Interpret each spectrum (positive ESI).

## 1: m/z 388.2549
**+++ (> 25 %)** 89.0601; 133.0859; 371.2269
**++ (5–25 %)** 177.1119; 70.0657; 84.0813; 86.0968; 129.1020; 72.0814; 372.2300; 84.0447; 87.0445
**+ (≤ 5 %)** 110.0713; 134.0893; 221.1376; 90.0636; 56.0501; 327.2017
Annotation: [M+NH4]+ of C16H34O9, probably Octaethylene glycol, OCCOCCOCCOCCOCCOCCOCCOCCO. Class: Organooxygen compounds. tR 2.2 min.
Structure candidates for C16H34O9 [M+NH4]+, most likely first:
Octaethylene glycol, OCCOCCOCCOCCOCCOCCOCCOCCO 0.88
other 0.12

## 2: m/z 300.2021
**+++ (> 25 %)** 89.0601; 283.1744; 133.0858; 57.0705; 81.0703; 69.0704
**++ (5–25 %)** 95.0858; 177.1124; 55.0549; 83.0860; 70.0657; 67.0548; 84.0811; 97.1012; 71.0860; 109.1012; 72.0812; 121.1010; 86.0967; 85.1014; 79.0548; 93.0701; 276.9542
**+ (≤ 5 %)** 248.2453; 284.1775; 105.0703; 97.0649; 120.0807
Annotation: Ion formula probably C12H30NO7+. tR 2.1 min.
Structure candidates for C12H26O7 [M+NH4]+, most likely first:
Hexaethylene glycol, OCCOCCOCCOCCOCCOCCO 0.26
other 0.74

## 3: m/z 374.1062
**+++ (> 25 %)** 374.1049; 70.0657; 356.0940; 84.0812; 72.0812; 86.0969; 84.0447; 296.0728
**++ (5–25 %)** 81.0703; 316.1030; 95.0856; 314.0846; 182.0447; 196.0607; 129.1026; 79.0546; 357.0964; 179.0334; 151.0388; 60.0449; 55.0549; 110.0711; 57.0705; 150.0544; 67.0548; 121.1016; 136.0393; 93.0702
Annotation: Likely formula C13H21NO10 ([M+Na]+, ion C13H21NNaO10+). A better scan would help confirm this. tR 2.1 min.
Structure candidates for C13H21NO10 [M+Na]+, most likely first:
N-Acetyl-9-O-acetylneuraminic acid, CC(=O)NC1C(O)CC(O)(C(=O)O)OC1C(O)C(O)COC(C)=O 0.17
CC(=O)NC1C(OC(C)=O)CC(O)(C(=O)O)OC1C(O)C(O)CO 0.08
CC(=O)N(C(C)=O)C1C(O)CC(O)(C(=O)O)OC1C(O)C(O)CO 0.05
7-O-Acetyl-N-acetylneuraminic acid, CC(=O)NC1C(O)CC(O)(C(=O)O)OC1C(OC(C)=O)C(O)CO 0.03
CC(=O)NC1C(O)CC(O)(C(=O)O)OC1C(O)C(CO)OC(C)=O 0.03
other 0.64

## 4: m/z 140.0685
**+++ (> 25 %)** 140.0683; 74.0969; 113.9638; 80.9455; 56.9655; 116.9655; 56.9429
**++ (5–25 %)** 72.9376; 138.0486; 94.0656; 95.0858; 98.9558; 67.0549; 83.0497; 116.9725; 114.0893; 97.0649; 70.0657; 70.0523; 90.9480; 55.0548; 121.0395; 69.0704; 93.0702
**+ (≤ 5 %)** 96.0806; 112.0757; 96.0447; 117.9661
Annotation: Likely inorganic or metal-containing ion. A better scan would help confirm this. tR 2.1 min.

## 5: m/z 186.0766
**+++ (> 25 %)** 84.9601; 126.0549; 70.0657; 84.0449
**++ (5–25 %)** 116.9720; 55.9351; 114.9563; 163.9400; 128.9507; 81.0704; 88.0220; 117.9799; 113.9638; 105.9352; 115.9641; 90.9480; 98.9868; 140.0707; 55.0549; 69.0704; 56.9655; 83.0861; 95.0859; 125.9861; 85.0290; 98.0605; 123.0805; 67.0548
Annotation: Ion formula probably C8H12NO4+. A better scan would help confirm this. Some main peaks are unassigned, so the spectrum may be mixed. tR 2.1 min.

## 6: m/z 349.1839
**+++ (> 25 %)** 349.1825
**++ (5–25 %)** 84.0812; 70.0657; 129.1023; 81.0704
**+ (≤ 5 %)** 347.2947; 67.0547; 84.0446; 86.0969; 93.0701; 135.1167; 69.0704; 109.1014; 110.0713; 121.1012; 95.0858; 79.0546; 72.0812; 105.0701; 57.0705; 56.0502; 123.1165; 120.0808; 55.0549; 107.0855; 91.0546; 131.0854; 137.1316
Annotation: By mass alone: 129.1023 C6H13N2O+, 84.0812 C5H10N+, 70.0657 C4H8N+. Possible markers: 84.0812 (lysine or pipecolate immonium), 70.0657 (proline immonium). tR 2.2 min.

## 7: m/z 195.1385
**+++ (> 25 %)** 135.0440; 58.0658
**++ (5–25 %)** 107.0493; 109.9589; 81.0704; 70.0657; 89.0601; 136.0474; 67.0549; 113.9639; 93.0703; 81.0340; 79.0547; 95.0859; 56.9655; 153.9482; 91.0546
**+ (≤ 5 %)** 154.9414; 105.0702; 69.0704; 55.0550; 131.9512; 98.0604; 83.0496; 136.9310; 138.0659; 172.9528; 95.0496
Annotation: Ion formula probably C12H19O2+. The call may need more than this one scan. Some main peaks are unassigned, so the spectrum may be mixed. tR 2.1 min.

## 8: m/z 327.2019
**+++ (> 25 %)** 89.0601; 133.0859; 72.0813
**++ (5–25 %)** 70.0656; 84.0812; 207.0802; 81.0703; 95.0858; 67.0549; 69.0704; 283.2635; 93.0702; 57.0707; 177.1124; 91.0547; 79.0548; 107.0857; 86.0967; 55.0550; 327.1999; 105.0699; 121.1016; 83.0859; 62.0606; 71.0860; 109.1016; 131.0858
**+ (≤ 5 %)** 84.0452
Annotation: By mass alone: 133.0859 C6H13O3+, 89.0601 C4H9O2+, 72.0813 C4H10N+. Possible markers: 133.0859 (polyethylene glycol unit), 89.0601 (polyethylene glycol unit). tR 2.2 min.

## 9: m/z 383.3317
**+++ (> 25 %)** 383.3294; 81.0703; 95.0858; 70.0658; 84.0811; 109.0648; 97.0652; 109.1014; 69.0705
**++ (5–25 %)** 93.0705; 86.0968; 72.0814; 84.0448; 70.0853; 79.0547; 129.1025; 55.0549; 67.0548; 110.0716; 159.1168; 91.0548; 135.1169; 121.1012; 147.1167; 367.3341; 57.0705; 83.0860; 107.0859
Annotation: By mass alone: 95.0858 C7H11+, 84.0811 C5H10N+, 81.0703 C6H9+. Possible markers: 84.0811 (lysine or pipecolate immonium). tR 2.2 min.

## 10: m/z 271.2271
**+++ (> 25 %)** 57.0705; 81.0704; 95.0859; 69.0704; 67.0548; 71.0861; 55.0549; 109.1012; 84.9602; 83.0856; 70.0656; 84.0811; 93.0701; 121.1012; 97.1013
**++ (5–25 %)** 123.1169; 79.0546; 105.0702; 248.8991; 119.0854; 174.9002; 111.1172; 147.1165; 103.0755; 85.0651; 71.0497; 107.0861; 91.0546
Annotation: By mass alone: 95.0859 C7H11+, 81.0704 C6H9+, 69.0704 C5H9+. tR 2.1 min.

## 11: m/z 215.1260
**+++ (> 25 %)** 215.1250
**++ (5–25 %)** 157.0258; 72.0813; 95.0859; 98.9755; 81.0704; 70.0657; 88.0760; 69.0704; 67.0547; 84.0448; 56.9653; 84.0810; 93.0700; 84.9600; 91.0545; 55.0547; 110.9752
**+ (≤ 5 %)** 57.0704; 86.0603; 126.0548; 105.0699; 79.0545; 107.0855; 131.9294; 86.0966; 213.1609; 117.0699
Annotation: By mass alone: 84.0810 C5H10N+, 72.0813 C4H10N+, 70.0657 C4H8N+. Possible markers: 84.0810 (lysine or pipecolate immonium), 70.0657 (proline immonium). tR 2.2 min.

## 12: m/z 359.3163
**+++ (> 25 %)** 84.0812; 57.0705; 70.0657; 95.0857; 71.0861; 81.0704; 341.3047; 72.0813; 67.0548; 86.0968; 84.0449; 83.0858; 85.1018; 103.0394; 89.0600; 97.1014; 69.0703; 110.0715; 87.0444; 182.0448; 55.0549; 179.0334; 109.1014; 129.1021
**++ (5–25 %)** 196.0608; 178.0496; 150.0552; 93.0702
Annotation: By mass alone: 95.0857 C7H11+, 84.0812 C5H10N+, 70.0657 C4H8N+. Possible markers: 84.0812 (lysine or pipecolate immonium), 70.0657 (proline immonium). tR 2.2 min.

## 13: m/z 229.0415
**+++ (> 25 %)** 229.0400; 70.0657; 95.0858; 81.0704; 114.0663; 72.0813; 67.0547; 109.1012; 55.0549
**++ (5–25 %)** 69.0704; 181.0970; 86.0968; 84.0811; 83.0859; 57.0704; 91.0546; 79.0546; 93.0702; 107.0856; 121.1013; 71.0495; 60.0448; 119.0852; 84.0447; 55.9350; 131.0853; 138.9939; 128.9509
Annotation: By mass alone: 91.0546 C7H7+, 70.0657 C4H8N+, 60.0448 C2H6NO+. Possible markers: 91.0546 (benzyl or tropylium), 70.0657 (proline immonium). tR 2.3 min.

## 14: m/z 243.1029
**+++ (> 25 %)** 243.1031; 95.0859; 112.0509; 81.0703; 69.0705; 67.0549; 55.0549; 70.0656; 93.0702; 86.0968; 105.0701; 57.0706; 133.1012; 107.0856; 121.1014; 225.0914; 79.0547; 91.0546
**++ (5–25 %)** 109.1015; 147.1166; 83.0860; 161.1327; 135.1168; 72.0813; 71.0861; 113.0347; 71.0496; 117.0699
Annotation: Neutral losses: H2O to 225.0914. By mass alone: 112.0509 C4H6N3O+, 95.0859 C7H11+, 81.0703 C6H9+. tR 2.2 min.

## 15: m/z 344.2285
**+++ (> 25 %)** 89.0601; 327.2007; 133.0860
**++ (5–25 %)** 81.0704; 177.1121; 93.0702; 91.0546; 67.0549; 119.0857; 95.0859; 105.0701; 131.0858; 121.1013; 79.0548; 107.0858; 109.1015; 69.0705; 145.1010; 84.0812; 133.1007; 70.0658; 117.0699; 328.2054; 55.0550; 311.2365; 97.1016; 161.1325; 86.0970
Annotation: [M+NH4]+ of C14H30O8; best candidate, uncertain: heptaethylene glycol, OCCOCCOCCOCCOCCOCCOCCO. A better scan would help confirm this. tR 2.2 min.
Structure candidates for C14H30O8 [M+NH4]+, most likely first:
heptaethylene glycol, OCCOCCOCCOCCOCCOCCOCCO 0.52
other 0.48

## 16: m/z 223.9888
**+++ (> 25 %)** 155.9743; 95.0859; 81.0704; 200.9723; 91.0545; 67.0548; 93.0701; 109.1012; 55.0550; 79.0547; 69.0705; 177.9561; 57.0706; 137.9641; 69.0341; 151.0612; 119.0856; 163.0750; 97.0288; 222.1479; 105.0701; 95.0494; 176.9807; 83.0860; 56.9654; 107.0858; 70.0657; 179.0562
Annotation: Likely inorganic or metal-containing ion. A better scan would help confirm this. tR 2.1 min.

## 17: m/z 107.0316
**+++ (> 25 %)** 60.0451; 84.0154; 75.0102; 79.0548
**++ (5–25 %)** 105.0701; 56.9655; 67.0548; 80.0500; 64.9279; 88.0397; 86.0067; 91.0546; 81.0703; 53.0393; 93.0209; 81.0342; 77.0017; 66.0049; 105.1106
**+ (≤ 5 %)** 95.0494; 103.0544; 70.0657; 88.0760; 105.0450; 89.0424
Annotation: Unassigned. tR 2.1 min.

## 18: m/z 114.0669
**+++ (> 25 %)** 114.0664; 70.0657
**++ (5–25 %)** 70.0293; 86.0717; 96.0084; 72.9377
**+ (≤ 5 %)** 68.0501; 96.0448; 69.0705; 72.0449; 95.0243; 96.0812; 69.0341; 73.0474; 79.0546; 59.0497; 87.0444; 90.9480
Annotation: Neutral losses: CO to 86.0717. By mass alone: 86.0717 C3H8N3+, 70.0657 C4H8N+, 70.0293 C3H4NO+. Possible markers: 70.0657 (proline immonium). tR 2.3 min.

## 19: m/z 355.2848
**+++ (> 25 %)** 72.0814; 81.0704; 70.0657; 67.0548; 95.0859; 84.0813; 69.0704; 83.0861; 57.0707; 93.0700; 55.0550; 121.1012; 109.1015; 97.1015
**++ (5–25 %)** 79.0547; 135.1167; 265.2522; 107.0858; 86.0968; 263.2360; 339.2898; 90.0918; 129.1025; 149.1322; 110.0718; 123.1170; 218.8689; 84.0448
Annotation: By mass alone: 81.0704 C6H9+, 72.0814 C4H10N+, 70.0657 C4H8N+. Possible markers: 70.0657 (proline immonium). tR 2.2 min.

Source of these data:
Acquired on: Q Exactive Plus
Run type: blank
Method: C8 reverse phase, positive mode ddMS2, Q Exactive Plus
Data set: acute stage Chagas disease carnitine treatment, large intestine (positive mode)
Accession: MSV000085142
